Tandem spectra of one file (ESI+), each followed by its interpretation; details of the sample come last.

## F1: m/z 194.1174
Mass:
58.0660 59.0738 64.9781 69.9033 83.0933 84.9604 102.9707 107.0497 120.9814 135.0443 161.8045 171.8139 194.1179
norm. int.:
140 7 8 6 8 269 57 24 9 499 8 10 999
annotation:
[C3H8N+] - - - - - - [C7H7O+ (C4H9NO lost)] - [C8H7O2+ (C3H9N lost)] - - [C11H16NO2+ precursor]
-> [M]+ of C11H16NO2; best candidate, uncertain: (4-carboxyphenyl)methyl-trimethylazanium, C[N+](C)(C)Cc1ccc(C(=O)O)cc1.
Possible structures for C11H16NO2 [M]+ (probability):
- 53% (4-carboxyphenyl)methyl-trimethylazanium, C[N+](C)(C)Cc1ccc(C(=O)O)cc1
- 5% (3-carboxyphenyl)methyl-trimethylazanium, C[N+](C)(C)Cc1cccc(C(=O)O)c1
- 42% none of these

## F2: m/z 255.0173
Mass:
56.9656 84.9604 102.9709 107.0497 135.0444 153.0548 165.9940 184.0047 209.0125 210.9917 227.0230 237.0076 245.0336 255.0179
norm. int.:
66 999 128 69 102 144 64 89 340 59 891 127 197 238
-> Likely calcium adduct ion: CaC9H11O6+.

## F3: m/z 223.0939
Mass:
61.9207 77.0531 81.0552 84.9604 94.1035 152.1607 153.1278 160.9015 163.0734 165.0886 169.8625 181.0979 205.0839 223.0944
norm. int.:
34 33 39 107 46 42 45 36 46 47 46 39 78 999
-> Ion formula probably C10H16NaO4+.

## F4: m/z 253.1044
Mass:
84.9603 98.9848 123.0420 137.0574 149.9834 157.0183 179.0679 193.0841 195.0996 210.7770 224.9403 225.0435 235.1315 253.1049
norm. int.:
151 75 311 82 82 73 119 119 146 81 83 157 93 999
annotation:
- - [C5H8NaO2+] [C6H10NaO2+] - - [C8H12NaO3+ (C3H6O2 lost)] [C9H14NaO3+ (C2H4O2 lost)] [C9H16NaO3+ (C2H2O2 lost)] - - - - [C11H18NaO5+ precursor]
-> Ion formula probably C11H18NaO5+. The call may need more than this one scan.

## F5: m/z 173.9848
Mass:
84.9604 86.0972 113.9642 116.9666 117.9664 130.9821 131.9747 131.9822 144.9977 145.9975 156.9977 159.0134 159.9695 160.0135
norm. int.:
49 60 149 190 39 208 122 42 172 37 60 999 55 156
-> Reads as inorganic or metal-containing ion.

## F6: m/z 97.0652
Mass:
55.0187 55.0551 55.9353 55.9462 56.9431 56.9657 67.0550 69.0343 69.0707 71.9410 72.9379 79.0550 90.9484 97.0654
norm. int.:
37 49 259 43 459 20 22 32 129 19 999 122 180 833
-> Mass differences fit H2O to 79.0550, CO to 69.0707. Fragments with one fitting formula: 79.0550 C6H7+.

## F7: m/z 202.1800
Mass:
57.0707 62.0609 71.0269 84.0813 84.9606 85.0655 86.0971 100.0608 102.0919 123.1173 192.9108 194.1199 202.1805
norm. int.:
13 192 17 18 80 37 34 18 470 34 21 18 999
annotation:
- [C2H8NO+] - - - [C5H9O+] [C5H12N+] - [C5H12NO+] [C9H15+ (C2H9NO2 lost)] - - [C11H24NO2+ precursor]
-> Likely 4-Hydroxy-1-(2-hydroxyethyl)-2,2,6,6-tetramethylpiperidine, CC1(C)CC(O)CC(C)(C)N1CCO (C11H23NO2, [M+H]+).
Possible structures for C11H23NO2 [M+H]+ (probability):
- 77% 4-Hydroxy-1-(2-hydroxyethyl)-2,2,6,6-tetramethylpiperidine, CC1(C)CC(O)CC(C)(C)N1CCO
- 4% 1-(2-hydroxyethyl)-2,2,5,6-tetramethylpiperidin-4-ol, CC1C(O)CC(C)(C)N(CCO)C1C
- 4% 1-(2-hydroxyethyl)-2,2,5,5-tetramethylpiperidin-4-ol, CC1(C)CN(CCO)C(C)(C)CC1O
- 15% none of these

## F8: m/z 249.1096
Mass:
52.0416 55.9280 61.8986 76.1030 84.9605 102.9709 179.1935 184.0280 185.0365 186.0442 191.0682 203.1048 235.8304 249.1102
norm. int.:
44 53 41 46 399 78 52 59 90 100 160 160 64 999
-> Ion formula C12H18NaO4+; adduct and structure open. Another ion of the same compound would help confirm this.

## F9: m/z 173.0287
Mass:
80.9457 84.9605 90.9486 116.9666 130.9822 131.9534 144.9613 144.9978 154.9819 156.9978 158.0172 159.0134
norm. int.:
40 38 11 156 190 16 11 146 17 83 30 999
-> Likely magnesium adduct ion: MgC4H6N4ONa+.

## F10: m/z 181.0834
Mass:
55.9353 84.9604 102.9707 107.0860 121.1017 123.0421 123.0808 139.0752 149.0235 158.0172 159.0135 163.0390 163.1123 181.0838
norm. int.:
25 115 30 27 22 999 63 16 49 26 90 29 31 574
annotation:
- - - - - [C5H8NaO2+ (C3H6O lost)] [C8H11O+ (H3NaO2 lost)] - - - - - - [C8H14NaO3+ precursor]
-> Ion formula probably C8H14NaO3+.
Possible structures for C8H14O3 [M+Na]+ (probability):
- 27% 1-hydroxypropyl 2-methylbut-2-enoate, CC=C(C)C(=O)OC(O)CC
- 9% 4-hydroxy-4-methylheptane-2,6-dione, CC(=O)CC(C)(O)CC(C)=O
- 7% 1-hydroxypropyl 3-methylbut-2-enoate, CCC(O)OC(=O)C=C(C)C
- 6% 6-hydroxy-6-methylheptane-2,4-dione, CC(=O)CC(=O)CC(C)(C)O
- 51% none of these

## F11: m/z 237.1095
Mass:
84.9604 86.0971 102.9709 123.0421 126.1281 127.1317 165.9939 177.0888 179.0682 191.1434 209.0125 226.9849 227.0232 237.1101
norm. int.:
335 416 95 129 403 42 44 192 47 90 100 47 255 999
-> Mass differences fit C2H4O2 to 177.0888.

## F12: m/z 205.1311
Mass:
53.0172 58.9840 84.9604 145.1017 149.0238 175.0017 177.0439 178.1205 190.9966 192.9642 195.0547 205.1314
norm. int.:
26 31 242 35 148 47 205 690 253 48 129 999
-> Ion formula probably C10H18N2NaO+.

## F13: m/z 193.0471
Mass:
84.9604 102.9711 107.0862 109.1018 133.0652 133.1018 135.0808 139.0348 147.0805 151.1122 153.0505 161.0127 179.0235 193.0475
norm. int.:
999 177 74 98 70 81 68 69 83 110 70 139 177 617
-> Unknown.

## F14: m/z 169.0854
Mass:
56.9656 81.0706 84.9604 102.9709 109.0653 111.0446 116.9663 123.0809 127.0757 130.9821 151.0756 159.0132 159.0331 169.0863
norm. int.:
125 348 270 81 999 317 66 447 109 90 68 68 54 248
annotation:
- [C6H9+ (C3H4O3 lost)] - - [C7H9O+ (C2H4O2 lost)] [C6H7O2+ (C3H6O lost)] - [C8H11O+ (CH2O2 lost)] [C7H11O2+ (C2H2O lost)] - [C9H11O2+ (H2O lost)] - - [C9H13O3+ precursor]
-> Ion C9H13O3+, likely [M+H]+ of C9H12O3; structure open.
Possible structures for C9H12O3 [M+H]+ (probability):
- 18% 3-methyl-2-(3-oxobutyl)-2H-furan-5-one, CC(=O)CCC1OC(=O)C=C1C
- 14% 3,5-dimethyl-5-(2-oxopropyl)furan-2-one, CC(=O)CC1(C)C=C(C)C(=O)O1
- 7% CC(=O)CCC1=C(C)COC1=O (in silico)
- 3% CC(=O)CC1OC(=O)C(C)=C1C (in silico)
- 58% none of these

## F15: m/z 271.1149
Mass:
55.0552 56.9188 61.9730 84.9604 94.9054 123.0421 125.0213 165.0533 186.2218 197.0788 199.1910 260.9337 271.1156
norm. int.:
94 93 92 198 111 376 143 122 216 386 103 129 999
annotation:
[C4H7+] - - - - [C5H8NaO2+] [C4H6NaO3+] [C7H10NaO3+] - [C8H14NaO4+ (C3H6O2 lost)] - - [C11H20NaO6+ precursor]
-> Ion formula probably C11H20NaO6+. The call may need more than this one scan.

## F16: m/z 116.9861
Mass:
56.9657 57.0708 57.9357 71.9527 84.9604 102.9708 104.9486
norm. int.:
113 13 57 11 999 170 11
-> Reads as inorganic or metal-containing ion.

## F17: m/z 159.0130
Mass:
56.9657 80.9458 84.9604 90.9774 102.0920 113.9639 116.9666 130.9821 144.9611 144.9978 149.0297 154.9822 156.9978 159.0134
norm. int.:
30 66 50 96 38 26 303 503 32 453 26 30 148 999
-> Reads as inorganic or metal-containing ion.

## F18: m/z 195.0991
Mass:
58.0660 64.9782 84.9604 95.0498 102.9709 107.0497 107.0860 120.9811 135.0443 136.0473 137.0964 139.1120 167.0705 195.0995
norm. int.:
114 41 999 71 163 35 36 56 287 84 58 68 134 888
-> Ion formula probably C9H16NaO3+. The call may need more than this one scan.

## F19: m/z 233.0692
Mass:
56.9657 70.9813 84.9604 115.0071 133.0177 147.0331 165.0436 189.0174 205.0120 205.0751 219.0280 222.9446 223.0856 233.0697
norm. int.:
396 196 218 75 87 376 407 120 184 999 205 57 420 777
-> Likely calcium adduct ion: CaC8H17O5+.

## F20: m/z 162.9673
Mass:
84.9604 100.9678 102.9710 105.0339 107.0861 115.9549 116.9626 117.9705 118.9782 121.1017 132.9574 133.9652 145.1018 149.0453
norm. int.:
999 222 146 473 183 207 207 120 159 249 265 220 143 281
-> Reads as inorganic or metal-containing ion.

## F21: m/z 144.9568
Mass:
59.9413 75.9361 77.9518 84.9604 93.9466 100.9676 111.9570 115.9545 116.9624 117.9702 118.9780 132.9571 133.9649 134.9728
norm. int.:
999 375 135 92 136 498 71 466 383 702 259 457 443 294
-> Reads as inorganic or metal-containing ion.

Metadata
Instrument: Q Exactive
Preparation in this study: Commercial chemical standards in 96-well plate, positive-mode ESI, Q Exactive Orbitrap LC-MS/MS.
Method: positive ESI, Q Exactive Orbitrap
Material: 3,4-DIHYDROXYPHENYLGLYCOL
Run type: standard
Dataset: MSMS-Chooser - GNPS00005
